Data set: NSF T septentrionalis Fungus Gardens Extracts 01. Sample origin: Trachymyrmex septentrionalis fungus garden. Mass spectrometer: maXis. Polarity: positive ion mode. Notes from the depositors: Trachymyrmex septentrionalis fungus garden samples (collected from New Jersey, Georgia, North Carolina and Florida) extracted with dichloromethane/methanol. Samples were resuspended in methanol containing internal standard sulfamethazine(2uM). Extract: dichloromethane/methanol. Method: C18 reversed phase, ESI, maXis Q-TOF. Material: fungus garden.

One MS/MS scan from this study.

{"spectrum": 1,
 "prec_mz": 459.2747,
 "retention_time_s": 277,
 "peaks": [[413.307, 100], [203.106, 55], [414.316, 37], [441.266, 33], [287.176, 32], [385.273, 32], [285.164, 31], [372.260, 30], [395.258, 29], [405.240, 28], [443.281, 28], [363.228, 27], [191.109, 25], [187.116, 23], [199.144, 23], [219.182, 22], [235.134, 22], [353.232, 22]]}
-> Precursor loses CH2O2 + H2O to 395.258, C2H2O3 to 385.273.
